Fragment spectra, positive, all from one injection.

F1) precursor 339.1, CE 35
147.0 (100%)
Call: Tentative composition C16H19O8+. This spectrum alone may not be enough to confirm it. Elutes at 6.8 min.

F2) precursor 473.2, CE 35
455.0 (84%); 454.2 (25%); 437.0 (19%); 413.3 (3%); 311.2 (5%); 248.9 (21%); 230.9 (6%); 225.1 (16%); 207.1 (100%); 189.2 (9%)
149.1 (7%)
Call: Tentative composition C22H33O11+. This spectrum alone may not be enough to confirm it. Elutes at 7.1 min.

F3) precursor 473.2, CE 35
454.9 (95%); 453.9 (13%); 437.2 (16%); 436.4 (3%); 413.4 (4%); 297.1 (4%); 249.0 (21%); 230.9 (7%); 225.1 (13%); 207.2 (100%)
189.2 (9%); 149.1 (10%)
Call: Tentative composition C22H33O11+. This spectrum alone may not be enough to confirm it. Elutes at 7.1 min.

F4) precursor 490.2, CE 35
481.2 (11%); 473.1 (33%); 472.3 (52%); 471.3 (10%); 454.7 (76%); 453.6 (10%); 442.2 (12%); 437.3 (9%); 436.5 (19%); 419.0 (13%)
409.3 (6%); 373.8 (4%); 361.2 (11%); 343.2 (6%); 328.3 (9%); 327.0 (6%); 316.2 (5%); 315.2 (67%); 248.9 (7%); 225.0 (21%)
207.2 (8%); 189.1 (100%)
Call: Tentative composition C22H36NO11+. This spectrum alone may not be enough to confirm it. Elutes at 7.0 min.

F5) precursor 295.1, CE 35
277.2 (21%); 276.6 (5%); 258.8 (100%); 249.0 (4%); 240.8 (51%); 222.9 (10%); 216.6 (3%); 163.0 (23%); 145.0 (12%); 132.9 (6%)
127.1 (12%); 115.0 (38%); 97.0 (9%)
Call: Tentative composition C11H19O9+. This spectrum alone may not be enough to confirm it. Elutes at 7.8 min.

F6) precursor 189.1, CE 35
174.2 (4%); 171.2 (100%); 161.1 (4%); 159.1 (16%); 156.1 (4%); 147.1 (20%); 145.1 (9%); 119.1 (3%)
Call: Tentative composition C13H17O+. This spectrum alone may not be enough to confirm it. Elutes at 7.0 min.

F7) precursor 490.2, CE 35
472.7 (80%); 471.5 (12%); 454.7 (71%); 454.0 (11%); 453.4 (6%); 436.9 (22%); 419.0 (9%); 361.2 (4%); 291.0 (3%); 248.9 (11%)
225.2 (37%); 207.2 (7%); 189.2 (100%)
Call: Tentative composition C22H36NO11+. This spectrum alone may not be enough to confirm it. Elutes at 7.0 min.

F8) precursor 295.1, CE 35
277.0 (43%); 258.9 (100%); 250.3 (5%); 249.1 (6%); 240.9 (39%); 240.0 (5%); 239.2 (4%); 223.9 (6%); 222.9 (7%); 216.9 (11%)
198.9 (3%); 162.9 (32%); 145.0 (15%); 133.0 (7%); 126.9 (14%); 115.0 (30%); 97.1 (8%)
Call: Tentative composition C11H19O9+. This spectrum alone may not be enough to confirm it. Elutes at 7.0 min.

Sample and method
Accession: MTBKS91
